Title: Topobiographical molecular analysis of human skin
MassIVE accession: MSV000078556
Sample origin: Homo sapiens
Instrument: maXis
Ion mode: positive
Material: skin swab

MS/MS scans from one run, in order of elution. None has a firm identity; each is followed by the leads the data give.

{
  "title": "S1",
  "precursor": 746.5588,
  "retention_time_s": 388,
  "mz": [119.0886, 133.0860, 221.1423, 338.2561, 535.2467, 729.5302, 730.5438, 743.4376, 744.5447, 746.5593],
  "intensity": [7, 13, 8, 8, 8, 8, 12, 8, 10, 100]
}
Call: Ion formula probably C37H80NO13+. A better scan would help confirm this.

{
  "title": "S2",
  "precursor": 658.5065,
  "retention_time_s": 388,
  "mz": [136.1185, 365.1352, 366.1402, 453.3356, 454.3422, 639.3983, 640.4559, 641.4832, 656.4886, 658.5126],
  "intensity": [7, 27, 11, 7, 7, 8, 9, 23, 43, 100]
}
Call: Ion formula C33H72NO11+; adduct and structure open. A better scan would help confirm this.

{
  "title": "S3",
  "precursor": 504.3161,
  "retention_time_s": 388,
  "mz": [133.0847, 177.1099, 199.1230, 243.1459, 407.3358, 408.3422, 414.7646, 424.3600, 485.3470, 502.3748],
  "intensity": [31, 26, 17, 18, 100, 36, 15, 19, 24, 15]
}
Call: Ion formula probably C22H50NO9S+. A better scan would help confirm this.

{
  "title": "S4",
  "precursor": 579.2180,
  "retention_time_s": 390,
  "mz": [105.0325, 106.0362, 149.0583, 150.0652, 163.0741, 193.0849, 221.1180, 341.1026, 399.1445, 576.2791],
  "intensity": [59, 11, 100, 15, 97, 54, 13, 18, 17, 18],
  "assignment": ["C7H5O+", "", "C9H9O2+", "", "C10H11O2+", "C11H13O3+", "C13H17O3+", "C19H17O6+", "C22H23O7+", ""]
}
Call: Ion C32H35O10+, likely [M+H]+ of C32H34O10; structure open. Class: Benzene and substituted derivatives. Estimated probability 0.72.

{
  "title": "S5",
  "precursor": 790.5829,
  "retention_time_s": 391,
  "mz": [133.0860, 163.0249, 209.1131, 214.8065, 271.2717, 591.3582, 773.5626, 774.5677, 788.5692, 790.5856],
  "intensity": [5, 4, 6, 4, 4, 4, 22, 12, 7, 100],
  "assignment": ["C6H13O3+", "", "", "", "", "C26H55O14+", "C39H81O14+ (loss of NH3)", "", "", "precursor"]
}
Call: Ion formula probably C39H84NO14+. A better scan would help confirm this. Estimated probability 0.65.
Chance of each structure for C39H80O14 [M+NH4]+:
  CCCCCCCCCCCCCOCCOCCOCCOCCOCCOCCOCCOCCOCCOCCOCCOCCOCCO: 0.27
  CC(C)CCCCCCCCCCOCCOCCOCCOCCOCCOCCOCCOCCOCCOCCOCCOCCOCCO: 0.05
  other: 0.68

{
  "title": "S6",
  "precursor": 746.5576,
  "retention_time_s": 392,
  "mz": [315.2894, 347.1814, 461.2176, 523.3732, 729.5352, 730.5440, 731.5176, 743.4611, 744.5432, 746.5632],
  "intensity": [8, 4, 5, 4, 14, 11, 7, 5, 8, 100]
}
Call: Ion formula probably C37H80NO13+. A better scan would help confirm this.

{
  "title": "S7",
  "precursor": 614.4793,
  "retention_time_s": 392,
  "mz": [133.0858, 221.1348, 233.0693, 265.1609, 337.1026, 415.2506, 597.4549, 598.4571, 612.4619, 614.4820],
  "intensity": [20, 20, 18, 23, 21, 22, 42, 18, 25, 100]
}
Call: Ion formula C31H68NO10+; adduct and structure open. A better scan would help confirm this.

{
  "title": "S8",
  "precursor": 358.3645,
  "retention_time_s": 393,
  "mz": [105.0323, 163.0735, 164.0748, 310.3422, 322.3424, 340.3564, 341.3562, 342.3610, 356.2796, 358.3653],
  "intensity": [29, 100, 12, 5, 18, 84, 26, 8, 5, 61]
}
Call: Ion C22H48NO2+, likely [M+H]+ of C22H47NO2; structure open.

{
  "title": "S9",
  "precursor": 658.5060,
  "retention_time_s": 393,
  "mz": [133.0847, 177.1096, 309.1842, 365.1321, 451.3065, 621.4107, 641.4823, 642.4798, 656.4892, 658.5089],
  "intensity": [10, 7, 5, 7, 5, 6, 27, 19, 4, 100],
  "assignment": ["C6H13O3+", "C8H17O4+", "C21H25O2+", "", "", "", "C33H69O11+ (loss of NH3)", "C32H68NO11+ (loss of CH4)", "", "precursor"]
}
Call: Ion formula C33H72NO11+; adduct and structure open. Class: Organooxygen compounds. A better scan would help confirm this. Estimated probability 0.95.

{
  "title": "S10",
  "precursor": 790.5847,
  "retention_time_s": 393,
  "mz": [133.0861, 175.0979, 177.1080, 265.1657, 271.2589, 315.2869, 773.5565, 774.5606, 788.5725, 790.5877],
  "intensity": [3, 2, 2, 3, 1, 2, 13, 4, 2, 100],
  "assignment": ["C6H13O3+", "", "", "", "C17H35O2+", "C19H39O3+", "C39H81O14+ (loss of NH3)", "", "", "precursor"]
}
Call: Ion formula probably C39H84NO14+. A better scan would help confirm this. Estimated probability 0.73.
Chance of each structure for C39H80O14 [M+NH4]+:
  CCCCCCCCCCCCCOCCOCCOCCOCCOCCOCCOCCOCCOCCOCCOCCOCCOCCO: 0.27
  CC(C)CCCCCCCCCCOCCOCCOCCOCCOCCOCCOCCOCCOCCOCCOCCOCCOCCO: 0.05
  other: 0.68

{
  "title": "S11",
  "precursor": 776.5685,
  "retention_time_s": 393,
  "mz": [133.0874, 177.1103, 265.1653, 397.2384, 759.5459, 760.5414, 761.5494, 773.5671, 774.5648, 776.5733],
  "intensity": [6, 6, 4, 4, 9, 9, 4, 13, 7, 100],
  "assignment": ["", "C8H17O4+", "", "", "C38H79O14+ (loss of NH3)", "C37H78NO14+ (loss of CH4)", "", "", "", "precursor"]
}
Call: Ion formula probably C38H82NO14+. Another ion of the same compound would help confirm this. Estimated probability 0.59.

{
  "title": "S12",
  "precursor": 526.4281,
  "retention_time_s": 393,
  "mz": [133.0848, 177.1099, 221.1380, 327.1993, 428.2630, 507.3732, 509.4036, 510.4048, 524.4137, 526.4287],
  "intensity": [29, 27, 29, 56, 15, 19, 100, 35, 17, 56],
  "assignment": ["", "", "", "C14H31O8+", "", "", "C27H57O8+ (loss of NH3)", "", "", "precursor"]
}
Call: Ion formula probably C27H60NO8+. A better scan would help confirm this. Estimated probability 0.67.
Chance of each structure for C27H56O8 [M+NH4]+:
  CCCCCCCCCCCCCOCCOCCOCCOCCOCCOCCOCCO: 0.14
  CC(C)CCCCCCCCCCOCCOCCOCCOCCOCCOCCOCCO: 0.10
  other: 0.76

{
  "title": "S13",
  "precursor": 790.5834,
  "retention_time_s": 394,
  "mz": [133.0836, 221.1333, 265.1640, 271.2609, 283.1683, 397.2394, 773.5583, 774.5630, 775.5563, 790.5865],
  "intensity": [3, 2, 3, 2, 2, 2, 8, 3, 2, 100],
  "assignment": ["C6H13O3+", "C17H17+", "C12H25O6+", "C17H35O2+", "C19H23O2+", "", "C39H81O14+ (loss of NH3)", "", "", "precursor"]
}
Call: Ion formula probably C39H84NO14+. A better scan would help confirm this. Estimated probability 0.72.
Chance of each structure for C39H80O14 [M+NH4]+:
  CCCCCCCCCCCCCOCCOCCOCCOCCOCCOCCOCCOCCOCCOCCOCCOCCOCCO: 0.27
  CC(C)CCCCCCCCCCOCCOCCOCCOCCOCCOCCOCCOCCOCCOCCOCCOCCOCCO: 0.05
  other: 0.68

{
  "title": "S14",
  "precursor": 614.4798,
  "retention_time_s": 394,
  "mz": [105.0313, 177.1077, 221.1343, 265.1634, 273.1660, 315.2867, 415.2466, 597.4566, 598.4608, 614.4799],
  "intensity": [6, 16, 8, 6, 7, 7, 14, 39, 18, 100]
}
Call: Ion formula C31H68NO10+; adduct and structure open. A better scan would help confirm this.

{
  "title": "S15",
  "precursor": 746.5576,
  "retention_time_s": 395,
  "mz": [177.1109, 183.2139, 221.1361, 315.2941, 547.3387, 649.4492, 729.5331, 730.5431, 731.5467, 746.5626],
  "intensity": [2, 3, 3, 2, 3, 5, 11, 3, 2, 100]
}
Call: Ion formula C37H80NO13+; adduct and structure open. A better scan would help confirm this.

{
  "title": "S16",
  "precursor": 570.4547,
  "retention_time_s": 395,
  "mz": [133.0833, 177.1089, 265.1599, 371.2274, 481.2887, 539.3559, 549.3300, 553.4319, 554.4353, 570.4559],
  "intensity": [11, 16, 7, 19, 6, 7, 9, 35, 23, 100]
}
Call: Ion formula probably C29H64NO9+. A better scan would help confirm this.

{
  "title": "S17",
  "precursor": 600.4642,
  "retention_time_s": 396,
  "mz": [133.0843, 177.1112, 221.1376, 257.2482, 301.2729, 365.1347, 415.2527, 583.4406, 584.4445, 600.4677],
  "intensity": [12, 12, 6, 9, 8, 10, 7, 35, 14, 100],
  "assignment": ["C6H13O3+", "C8H17O4+", "C10H21O5+", "C16H33O2+", "C18H37O3+", "", "C18H39O10+", "C30H63O10+ (loss of NH3)", "", ""]
}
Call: [M+NH4]+ of C30H62O10; a weak lead is Polidocanol, CCCCCCCCCCCCOCCOCCOCCOCCOCCOCCOCCOCCOCCO or something close to it. Estimated probability 0.54.
Chance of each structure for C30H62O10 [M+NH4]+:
  Polidocanol, CCCCCCCCCCCCOCCOCCOCCOCCOCCOCCOCCOCCOCCO: 0.54
  other: 0.46

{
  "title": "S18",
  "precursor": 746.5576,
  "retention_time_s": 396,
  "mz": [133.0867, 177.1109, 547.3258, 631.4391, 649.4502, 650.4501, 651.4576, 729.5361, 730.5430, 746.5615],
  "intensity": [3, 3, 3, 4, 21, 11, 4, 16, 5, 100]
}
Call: Ion formula probably C37H80NO13+. A better scan would help confirm this.

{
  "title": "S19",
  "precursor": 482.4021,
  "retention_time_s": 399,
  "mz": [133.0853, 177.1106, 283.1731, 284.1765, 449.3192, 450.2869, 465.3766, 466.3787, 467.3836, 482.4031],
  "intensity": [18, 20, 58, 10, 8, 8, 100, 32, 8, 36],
  "assignment": ["", "", "C12H27O7+", "", "", "", "C25H53O7+ (loss of NH3)", "", "", "precursor"]
}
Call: Ion C25H56NO7+, likely [M+NH4]+ of C25H52O7; structure open. Estimated probability 0.86.
Chance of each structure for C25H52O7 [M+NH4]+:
  CCCCCCCCCCCCCOCCOCCOCCOCCOCCOCCO: 0.33
  CC(C)CCCCCCCCCCOCCOCCOCCOCCOCCOCCO: 0.15
  other: 0.52

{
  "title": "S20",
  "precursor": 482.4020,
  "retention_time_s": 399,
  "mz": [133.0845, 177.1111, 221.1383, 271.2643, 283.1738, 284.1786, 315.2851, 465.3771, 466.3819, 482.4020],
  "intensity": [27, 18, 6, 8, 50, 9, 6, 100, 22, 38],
  "assignment": ["", "", "", "", "C12H27O7+", "", "", "C25H53O7+ (loss of NH3)", "", "precursor"]
}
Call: Ion C25H56NO7+, likely [M+NH4]+ of C25H52O7; structure open. Estimated probability 0.87.
Chance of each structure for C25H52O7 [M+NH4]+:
  CCCCCCCCCCCCCOCCOCCOCCOCCOCCOCCO: 0.33
  CC(C)CCCCCCCCCCOCCOCCOCCOCCOCCOCCO: 0.15
  other: 0.52

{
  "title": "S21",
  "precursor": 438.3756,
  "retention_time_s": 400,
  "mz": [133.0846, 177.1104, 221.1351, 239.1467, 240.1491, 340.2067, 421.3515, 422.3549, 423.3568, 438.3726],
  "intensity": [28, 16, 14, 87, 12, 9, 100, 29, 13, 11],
  "assignment": ["", "", "C10H21O5+", "C10H23O6+", "", "", "C23H49O6+ (loss of NH3)", "", "", "precursor"]
}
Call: Ion formula probably C23H52NO6+. Estimated probability 0.53.
Chance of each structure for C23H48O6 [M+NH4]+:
  2-[2-[2-[2-(2-tridecoxyethoxy)ethoxy]ethoxy]ethoxy]ethanol, CCCCCCCCCCCCCOCCOCCOCCOCCOCCO: 0.22
  other: 0.78

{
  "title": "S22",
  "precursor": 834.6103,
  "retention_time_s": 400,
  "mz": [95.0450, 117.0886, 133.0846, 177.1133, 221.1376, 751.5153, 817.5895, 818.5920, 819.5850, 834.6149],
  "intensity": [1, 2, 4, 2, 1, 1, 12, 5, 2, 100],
  "assignment": ["", "C6H13O2+", "C6H13O3+", "", "C10H21O5+", "", "C41H85O15+ (loss of NH3)", "", "", "precursor"]
}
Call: Ion C41H88NO15+, likely [M+NH4]+ of C41H84O15; structure open. A better scan would help confirm this. Estimated probability 0.77.
Chance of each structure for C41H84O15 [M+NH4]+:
  CCCCCCCCCCCCCOCCOCCOCCOCCOCCOCCOCCOCCOCCOCCOCCOCCOCCOCCO: 0.13
  CC(C)CCCCCCCCCCOCCOCCOCCOCCOCCOCCOCCOCCOCCOCCOCCOCCOCCOCCO: 0.04
  other: 0.83

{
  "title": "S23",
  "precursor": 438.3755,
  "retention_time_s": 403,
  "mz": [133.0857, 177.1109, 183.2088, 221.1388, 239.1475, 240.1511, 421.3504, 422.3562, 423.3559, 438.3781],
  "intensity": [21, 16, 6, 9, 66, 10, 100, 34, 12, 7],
  "assignment": ["", "", "C13H27+", "", "C10H23O6+", "", "C23H49O6+ (loss of NH3)", "", "", "precursor"]
}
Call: Ion formula probably C23H52NO6+. Estimated probability 0.53.
Chance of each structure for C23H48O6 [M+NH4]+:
  2-[2-[2-[2-(2-tridecoxyethoxy)ethoxy]ethoxy]ethoxy]ethanol, CCCCCCCCCCCCCOCCOCCOCCOCCOCCO: 0.22
  other: 0.78

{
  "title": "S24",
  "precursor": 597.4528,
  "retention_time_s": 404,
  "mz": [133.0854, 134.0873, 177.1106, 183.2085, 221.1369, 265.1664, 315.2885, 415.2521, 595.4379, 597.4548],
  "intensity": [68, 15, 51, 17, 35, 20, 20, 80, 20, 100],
  "assignment": ["C6H13O3+", "", "C8H17O4+", "C13H27+", "C10H21O5+", "", "C19H39O3+", "C18H39O10+", "", "precursor"]
}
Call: Ion C31H65O10+, likely [M+H]+ of C31H64O10; structure open. Class: Organooxygen compounds. Estimated probability 0.89.
Chance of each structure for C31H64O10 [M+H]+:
  CCCCCCCCCCCCCOCCOCCOCCOCCOCCOCCOCCOCCOCCO: 0.15
  CC(C)CCCCCCCCCCOCCOCCOCCOCCOCCOCCOCCOCCOCCO: 0.05
  other: 0.80

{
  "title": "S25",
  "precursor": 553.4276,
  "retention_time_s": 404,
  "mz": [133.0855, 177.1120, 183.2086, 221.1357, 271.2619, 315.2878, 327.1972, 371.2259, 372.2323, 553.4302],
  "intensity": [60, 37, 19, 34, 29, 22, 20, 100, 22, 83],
  "assignment": ["C6H13O3+", "C8H17O4+", "C13H27+", "C10H21O5+", "C17H35O2+", "C19H39O3+", "C14H31O8+", "C16H35O9+", "", "precursor"]
}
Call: Ion formula probably C29H61O9+. A better scan would help confirm this. Estimated probability 0.72.

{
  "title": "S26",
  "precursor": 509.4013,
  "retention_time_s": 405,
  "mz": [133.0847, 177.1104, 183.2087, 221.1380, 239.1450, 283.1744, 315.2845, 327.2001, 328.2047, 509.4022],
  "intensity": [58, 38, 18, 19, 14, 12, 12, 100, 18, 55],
  "assignment": ["", "", "C13H27+", "", "C10H23O6+", "C12H27O7+", "C19H39O3+", "C14H31O8+", "", "precursor"]
}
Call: Ion C27H57O8+, likely [M+H]+ of C27H56O8; structure open. A better scan would help confirm this. Estimated probability 0.78.
Chance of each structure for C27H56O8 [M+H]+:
  CCCCCCCCCCCCCOCCOCCOCCOCCOCCOCCOCCO: 0.20
  CC(C)CCCCCCCCCCOCCOCCOCCOCCOCCOCCOCCO: 0.08
  other: 0.72

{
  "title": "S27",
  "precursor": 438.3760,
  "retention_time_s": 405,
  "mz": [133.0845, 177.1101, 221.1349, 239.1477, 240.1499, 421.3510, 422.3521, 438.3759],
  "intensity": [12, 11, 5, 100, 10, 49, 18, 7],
  "assignment": ["", "", "C10H21O5+", "C10H23O6+", "", "C23H49O6+ (loss of NH3)", "", "precursor"]
}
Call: Ion formula probably C23H52NO6+. Estimated probability 0.53.
Chance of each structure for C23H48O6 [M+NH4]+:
  2-[2-[2-[2-(2-tridecoxyethoxy)ethoxy]ethoxy]ethoxy]ethanol, CCCCCCCCCCCCCOCCOCCOCCOCCOCCO: 0.22
  other: 0.78

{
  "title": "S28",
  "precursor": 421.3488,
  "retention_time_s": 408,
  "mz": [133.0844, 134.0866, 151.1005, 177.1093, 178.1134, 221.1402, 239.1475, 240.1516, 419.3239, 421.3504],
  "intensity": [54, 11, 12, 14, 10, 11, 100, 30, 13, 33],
  "assignment": ["", "", "", "", "", "", "C10H23O6+", "", "", "precursor"]
}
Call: Ion C23H49O6+, likely [M+H]+ of C23H48O6; structure open. A better scan would help confirm this. Estimated probability 0.88.
Chance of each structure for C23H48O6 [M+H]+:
  2-[2-[2-[2-(2-tridecoxyethoxy)ethoxy]ethoxy]ethoxy]ethanol, CCCCCCCCCCCCCOCCOCCOCCOCCOCCO: 0.13
  CC(C)CCCCCCCCCCOCCOCCOCCOCCOCCO: 0.04
  other: 0.83

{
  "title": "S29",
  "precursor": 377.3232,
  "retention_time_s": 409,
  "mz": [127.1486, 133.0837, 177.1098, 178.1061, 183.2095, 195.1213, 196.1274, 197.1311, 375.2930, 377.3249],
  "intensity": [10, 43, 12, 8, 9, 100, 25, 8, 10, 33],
  "assignment": ["C9H19+", "", "", "", "C13H27+", "C8H19O5+", "", "", "", "precursor"]
}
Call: Ion formula probably C21H45O5+. Estimated probability 0.69.
Chance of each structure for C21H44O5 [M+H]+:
  2-[2-[2-(2-tridecoxyethoxy)ethoxy]ethoxy]ethanol, CCCCCCCCCCCCCOCCOCCOCCOCCO: 0.13
  other: 0.87

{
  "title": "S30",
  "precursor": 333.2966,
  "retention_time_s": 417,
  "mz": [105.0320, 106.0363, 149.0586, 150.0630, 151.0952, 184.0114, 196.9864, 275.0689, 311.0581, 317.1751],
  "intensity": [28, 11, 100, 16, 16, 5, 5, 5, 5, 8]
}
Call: Ion formula probably C19H41O4+. A better scan would help confirm this.

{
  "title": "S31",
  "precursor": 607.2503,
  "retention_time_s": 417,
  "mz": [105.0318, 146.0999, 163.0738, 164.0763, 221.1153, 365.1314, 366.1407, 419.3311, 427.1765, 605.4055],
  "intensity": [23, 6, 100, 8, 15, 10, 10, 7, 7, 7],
  "assignment": ["C7H5O+", "", "C10H11O2+", "", "C13H17O3+", "", "", "", "C24H27O7+", ""]
}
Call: Ion formula probably C34H39O10+. Another ion of the same compound would help confirm this. Estimated probability 0.75.

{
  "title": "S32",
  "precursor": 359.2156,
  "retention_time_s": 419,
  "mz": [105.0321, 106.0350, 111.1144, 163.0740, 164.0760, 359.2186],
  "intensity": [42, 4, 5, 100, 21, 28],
  "assignment": ["", "", "C8H15+", "C10H11O2+", "", "precursor"]
}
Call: Ion formula probably C20H32NaO4+. Another ion of the same compound would help confirm this. Estimated probability 0.70.

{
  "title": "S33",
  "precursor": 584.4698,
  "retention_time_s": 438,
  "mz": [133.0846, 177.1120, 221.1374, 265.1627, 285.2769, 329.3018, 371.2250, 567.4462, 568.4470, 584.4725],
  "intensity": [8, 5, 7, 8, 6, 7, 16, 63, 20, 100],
  "assignment": ["C6H13O3+", "C8H17O4+", "C10H21O5+", "C12H25O6+", "C18H37O2+", "", "C16H35O9+", "C30H63O9+ (loss of NH3)", "", "precursor"]
}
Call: [M+NH4]+ of C30H62O9; a weak lead is CCCCCCCCCCCCCCOCCOCCOCCOCCOCCOCCOCCOCCO or something close to it. Estimated probability 0.51.
Chance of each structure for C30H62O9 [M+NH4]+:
  CCCCCCCCCCCCCCOCCOCCOCCOCCOCCOCCOCCOCCO: 0.51
  other: 0.49

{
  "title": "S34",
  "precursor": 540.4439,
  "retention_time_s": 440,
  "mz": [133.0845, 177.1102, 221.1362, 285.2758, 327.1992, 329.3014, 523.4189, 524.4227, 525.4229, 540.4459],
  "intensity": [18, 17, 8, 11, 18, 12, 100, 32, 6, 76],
  "assignment": ["", "", "", "C18H37O2+", "C14H31O8+", "", "C28H59O8+ (loss of NH3)", "", "", "precursor"]
}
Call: [M+NH4]+ of C28H58O8; a weak lead is CCCCCCCCCCCCCCOCCOCCOCCOCCOCCOCCOCCO or something close to it. Estimated probability 0.65.
Chance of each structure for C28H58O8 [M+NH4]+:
  CCCCCCCCCCCCCCOCCOCCOCCOCCOCCOCCOCCO: 0.65
  other: 0.35
